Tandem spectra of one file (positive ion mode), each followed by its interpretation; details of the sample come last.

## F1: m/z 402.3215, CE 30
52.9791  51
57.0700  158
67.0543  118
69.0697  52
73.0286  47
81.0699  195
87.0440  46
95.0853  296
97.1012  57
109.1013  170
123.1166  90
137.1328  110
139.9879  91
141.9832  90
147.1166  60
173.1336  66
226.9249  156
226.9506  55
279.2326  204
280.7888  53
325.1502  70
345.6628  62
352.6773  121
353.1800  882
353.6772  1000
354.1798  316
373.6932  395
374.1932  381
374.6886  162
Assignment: Best ion formula, uncertain: C22H44NO5+. A better scan would help confirm this. Much of the strong signal is not assigned to this ion. Retention time: 5.7 min.

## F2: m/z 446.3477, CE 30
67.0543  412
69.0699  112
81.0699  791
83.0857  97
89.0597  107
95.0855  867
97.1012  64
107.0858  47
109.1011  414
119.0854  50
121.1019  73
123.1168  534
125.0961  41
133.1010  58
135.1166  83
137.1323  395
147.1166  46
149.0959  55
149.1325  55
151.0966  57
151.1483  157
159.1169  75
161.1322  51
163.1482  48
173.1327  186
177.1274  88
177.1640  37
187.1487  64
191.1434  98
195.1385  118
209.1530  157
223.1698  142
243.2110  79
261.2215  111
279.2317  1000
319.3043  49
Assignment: Best ion formula, uncertain: C24H48NO6+. The call may need more than this one scan. Confidence 0.74. Retention time: 5.7 min.
Annotated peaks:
- 67.0543: C5H7+
- 69.0699: C5H9+
- 81.0699: C6H9+
- 83.0857: C6H11+
- 95.0855: C7H11+
- 97.1012: C7H13+
- 107.0858: C8H11+
- 109.1011: C8H13+
- 119.0854: C9H11+
- 121.1019: C9H13+
- 123.1168: C9H15+
- 125.0961: C8H13O+
- 133.1010: C10H13+
- 135.1166: C10H15+
- 137.1323: C10H17+
- 147.1166: C11H15+
- 149.0959: C10H13O+
- 149.1325: C11H17+
- 151.0966: C6H15O4+
- 151.1483: C11H19+
- 159.1169: C12H15+
- 161.1322: C12H17+
- 163.1482: C12H19+
- 173.1327: C13H17+
- 177.1274: C12H17O+
- 187.1487: C14H19+
- 191.1434: C13H19O+
- 195.1385: C12H19O2+
- 209.1530: C13H21O2+
- 223.1698: C14H23O2+
- 243.2110: C18H27+

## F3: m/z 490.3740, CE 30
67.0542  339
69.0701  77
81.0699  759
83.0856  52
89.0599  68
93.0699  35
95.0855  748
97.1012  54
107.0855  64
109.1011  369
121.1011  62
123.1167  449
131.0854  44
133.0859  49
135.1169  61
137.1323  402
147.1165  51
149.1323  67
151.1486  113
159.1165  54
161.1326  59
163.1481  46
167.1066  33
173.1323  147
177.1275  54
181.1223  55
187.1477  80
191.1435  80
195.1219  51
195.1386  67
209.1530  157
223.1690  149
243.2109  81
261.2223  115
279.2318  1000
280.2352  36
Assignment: Ion C26H52NO7+, likely [M+NH4]+ of C26H48O7; structure open. The call may need more than this one scan. Confidence 0.70. Retention time: 5.7 min.
Annotated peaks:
- 67.0542: C5H7+
- 69.0701: C5H9+
- 81.0699: C6H9+
- 83.0856: C6H11+
- 95.0855: C7H11+
- 97.1012: C7H13+
- 107.0855: C8H11+
- 109.1011: C8H13+
- 121.1011: C9H13+
- 123.1167: C9H15+
- 131.0854: C10H11+
- 135.1169: C10H15+
- 137.1323: C10H17+
- 147.1165: C11H15+
- 149.1323: C11H17+
- 151.1486: C11H19+
- 159.1165: C12H15+
- 161.1326: C12H17+
- 163.1481: C12H19+
- 173.1323: C13H17+
- 177.1275: C12H17O+
- 181.1223: C11H17O2+
- 187.1477: C14H19+
- 191.1435: C13H19O+
- 195.1219: C8H19O5+
- 195.1386: C12H19O2+
- 209.1530: C13H21O2+
- 223.1690: C14H23O2+
- 243.2109: C18H27+

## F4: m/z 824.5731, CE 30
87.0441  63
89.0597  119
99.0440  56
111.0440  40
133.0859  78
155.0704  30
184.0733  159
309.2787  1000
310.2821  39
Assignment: Best ion formula, uncertain: C42H82NO14+. Confidence 0.60. Retention time: 5.7 min.
Annotated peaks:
- 87.0441: C4H7O2+
- 89.0597: C4H9O2+
- 99.0440: C5H7O2+
- 133.0859: C6H13O3+
- 184.0733: C9H12O4+•
- 309.2787: C20H37O2+

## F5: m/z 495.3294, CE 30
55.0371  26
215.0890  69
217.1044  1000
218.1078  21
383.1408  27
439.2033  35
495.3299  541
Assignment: Best ion formula, uncertain: C24H43N6O5+. The call may need more than this one scan. Confidence 0.63. Retention time: 5.7 min.
Annotated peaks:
- 215.0890: C6H11N6O3+
- 217.1044: C6H13N6O3+
- 495.3299: C24H43N6O5+ (precursor)

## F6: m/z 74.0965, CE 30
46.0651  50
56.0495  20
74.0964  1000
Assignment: The ion is C4H12N+. May be an in-source fragment. Confidence 1.00. The spectrum may be mixed. Retention time: 5.7 min.
Annotated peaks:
- 46.0651: C2H8N+ (loss of C2H4)
- 74.0964: C4H12N+ (precursor)

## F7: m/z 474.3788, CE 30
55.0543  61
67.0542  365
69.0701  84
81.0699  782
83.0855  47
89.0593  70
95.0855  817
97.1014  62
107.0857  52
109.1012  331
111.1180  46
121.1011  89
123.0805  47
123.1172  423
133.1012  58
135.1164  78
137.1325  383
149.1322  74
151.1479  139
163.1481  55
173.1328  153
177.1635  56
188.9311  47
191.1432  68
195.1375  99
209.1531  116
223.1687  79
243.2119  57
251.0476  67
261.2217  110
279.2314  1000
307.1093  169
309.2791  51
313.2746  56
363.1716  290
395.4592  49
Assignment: Tentative formulas, best first: C26H52NO6+ (score 0.72, explains 76%). Under C26H52NO6+: assigned ions: 313.2746 C19H37O3+, 309.2791 C20H37O2+, 223.1687 C14H23O2+, 209.1531 C13H21O2+, 195.1375 C12H19O2+, 191.1432 C13H19O+, 177.1635 C13H21+, 173.1328 C13H17+, 163.1481 C12H19+, 151.1479 C11H19+, 149.1322 C11H17+, 137.1325 C10H17+, 135.1164 C10H15+, 133.1012 C10H13+, 123.1172 C9H15+, 123.0805 C8H11O+, 121.1011 C9H13+, 109.1012 C8H13+, 107.0857 C8H11+, 97.1014 C7H13+, 95.0855 C7H11+, 83.0855 C6H11+, 81.0699 C6H9+, 69.0701 C5H9+, 67.0542 C5H7+, 55.0543 C4H7+. Retention time: 5.7 min.

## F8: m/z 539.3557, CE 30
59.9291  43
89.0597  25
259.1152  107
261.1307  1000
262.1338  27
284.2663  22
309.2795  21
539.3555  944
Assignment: No confident match or formula. Retention time: 5.7 min.

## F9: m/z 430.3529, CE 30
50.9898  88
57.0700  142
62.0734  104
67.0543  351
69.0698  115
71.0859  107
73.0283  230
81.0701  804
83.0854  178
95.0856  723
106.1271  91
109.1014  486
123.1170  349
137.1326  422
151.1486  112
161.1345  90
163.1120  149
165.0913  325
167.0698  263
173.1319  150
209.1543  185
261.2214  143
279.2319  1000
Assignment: Best ion formula, uncertain: C24H48NO5+. The call may need more than this one scan. Confidence 0.66. Retention time: 5.8 min.
Annotated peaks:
- 57.0700: C4H9+
- 67.0543: C5H7+
- 69.0698: C5H9+
- 71.0859: C5H11+
- 73.0283: C3H5O2+
- 81.0701: C6H9+
- 83.0854: C6H11+
- 95.0856: C7H11+
- 109.1014: C8H13+
- 123.1170: C9H15+
- 137.1326: C10H17+
- 151.1486: C11H19+
- 163.1120: C11H15O+
- 165.0913: C10H13O2+
- 167.0698: C9H11O3+
- 173.1319: C13H17+
- 209.1543: C13H21O2+

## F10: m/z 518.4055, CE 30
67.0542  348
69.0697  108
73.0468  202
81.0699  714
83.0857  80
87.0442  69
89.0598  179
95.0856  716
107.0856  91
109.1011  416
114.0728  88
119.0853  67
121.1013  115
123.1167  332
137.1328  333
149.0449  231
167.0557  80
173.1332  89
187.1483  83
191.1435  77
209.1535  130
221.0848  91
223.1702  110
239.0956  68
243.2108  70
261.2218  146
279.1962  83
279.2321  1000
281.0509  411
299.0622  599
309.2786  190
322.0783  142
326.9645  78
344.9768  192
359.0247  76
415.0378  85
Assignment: By mass alone: 137.1328 C10H17+, 123.1167 C9H15+, 121.1013 C9H13+, 119.0853 C9H11+, 109.1011 C8H13+, 107.0856 C8H11+, 95.0856 C7H11+, 89.0598 C4H9O2+, 87.0442 C4H7O2+, 83.0857 C6H11+, 81.0699 C6H9+, 69.0697 C5H9+, 67.0542 C5H7+. Retention time: 5.8 min.

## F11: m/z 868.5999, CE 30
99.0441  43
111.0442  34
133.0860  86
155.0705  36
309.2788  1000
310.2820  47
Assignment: Ion C44H86NO15+, likely [M+NH4]+ of C44H82O15; structure open. Confidence 0.73. Retention time: 5.8 min.
Annotated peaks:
- 99.0441: C5H7O2+
- 133.0860: C6H13O3+
- 309.2788: C20H37O2+
Structure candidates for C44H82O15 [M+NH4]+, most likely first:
- CCCCCCCCC=CCCCCCCCC(=O)OCCOCCOCCOCCOCCOCCOCCOCCOCCOCCOC(=O)CCCCC(=O)O (in silico) 17%
- none of these 83%

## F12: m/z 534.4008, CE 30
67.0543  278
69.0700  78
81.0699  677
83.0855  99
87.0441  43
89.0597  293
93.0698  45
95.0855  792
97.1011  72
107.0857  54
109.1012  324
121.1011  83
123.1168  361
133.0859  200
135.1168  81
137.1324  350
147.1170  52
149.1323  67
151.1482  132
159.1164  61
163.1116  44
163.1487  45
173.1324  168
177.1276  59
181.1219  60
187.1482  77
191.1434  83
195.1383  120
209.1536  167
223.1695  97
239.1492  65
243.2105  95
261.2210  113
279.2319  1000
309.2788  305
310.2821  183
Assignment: Tentative formulas, best first: C28H56NO8+ (score 0.66, explains 96%). If right, neutral C28H52O8, [M+NH4]+. Under C28H56NO8+: fragments: 309.2788 C20H37O2+, 279.2319 C18H31O2+, 261.2210 C18H29O+, 243.2105 C18H27+, 239.1492 C10H23O6+, 223.1695 C14H23O2+, 209.1536 C13H21O2+, 195.1383 C12H19O2+, 191.1434 C13H19O+, 187.1482 C14H19+, 181.1219 C11H17O2+, 177.1276 C12H17O+, 173.1324 C13H17+, 163.1487 C12H19+, 163.1116 C11H15O+, 159.1164 C12H15+, 151.1482 C11H19+, 149.1323 C11H17+, 147.1170 C11H15+, 137.1324 C10H17+, 135.1168 C10H15+, 123.1168 C9H15+, 121.1011 C9H13+, 109.1012 C8H13+, 107.0857 C8H11+, 97.1011 C7H13+, 95.0855 C7H11+, 93.0698 C7H9+, 87.0441 C4H7O2+, 83.0855 C6H11+, 81.0699 C6H9+, 69.0700 C5H9+, 67.0543 C5H7+. Retention time: 5.8 min.

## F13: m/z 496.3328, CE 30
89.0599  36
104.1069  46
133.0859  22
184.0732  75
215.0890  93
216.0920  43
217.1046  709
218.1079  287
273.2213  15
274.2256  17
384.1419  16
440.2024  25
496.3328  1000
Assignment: By mass alone: 104.1069 C5H14NO+, 89.0599 C4H9O2+. Retention time: 5.8 min.

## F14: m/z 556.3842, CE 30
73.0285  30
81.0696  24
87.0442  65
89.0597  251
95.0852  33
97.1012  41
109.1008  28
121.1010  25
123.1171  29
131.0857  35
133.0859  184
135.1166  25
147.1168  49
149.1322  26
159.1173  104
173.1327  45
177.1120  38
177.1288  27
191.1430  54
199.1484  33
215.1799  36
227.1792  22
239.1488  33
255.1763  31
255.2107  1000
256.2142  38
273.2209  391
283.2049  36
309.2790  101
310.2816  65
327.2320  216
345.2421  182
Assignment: By mass alone: 133.0859 C6H13O3+, 89.0597 C4H9O2+, 87.0442 C4H7O2+. Retention time: 5.8 min.

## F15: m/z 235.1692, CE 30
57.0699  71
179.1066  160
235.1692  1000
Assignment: Likely 3,5-Ditert-butyl-4-hydroxybenzaldehyde, CC(C)(C)c1cc(C=O)cc(C(C)(C)C)c1O (C15H22O2, [M+H]+). Confidence 0.88. Retention time: 5.8 min.
Annotated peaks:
- 57.0699: C4H9+ (piece *C(C)(C)C)
- 179.1066: C11H15O2+ (piece *c1cc(C=O)cc(C(C)(C)C)c1O)
- 235.1692: C15H23O2+ (precursor)
Structure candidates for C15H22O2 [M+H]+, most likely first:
- 3,5-Ditert-butyl-4-hydroxybenzaldehyde, CC(C)(C)c1cc(C=O)cc(C(C)(C)C)c1O 88%
- 3,5-Di-tert-butylsalicylaldehyde, CC(C)(C)c1cc(C=O)c(O)c(C(C)(C)C)c1 6%
- none of these 6%

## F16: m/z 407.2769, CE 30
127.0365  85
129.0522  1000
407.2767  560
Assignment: Ion C22H40NaO5+, likely [M+Na]+ of C22H40O5; structure open. Confidence 0.74. Retention time: 5.8 min.
Annotated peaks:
- 127.0365: C4H8NaO3+
- 129.0522: C4H10NaO3+
- 407.2767: C22H40NaO5+ (precursor)

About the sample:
Organism: Lacticaseibacillus casei
Mass spectrometer: Thermo Orbitrap Exploris 120
Treatment: hydrogen peroxide oxidative stress
Material: bacterial cells
Medium: MRS
Genotype: evolved strain
Dose: 1.5 mM
Time: 2 hours
Method: positive ion mode, reversed phase
Data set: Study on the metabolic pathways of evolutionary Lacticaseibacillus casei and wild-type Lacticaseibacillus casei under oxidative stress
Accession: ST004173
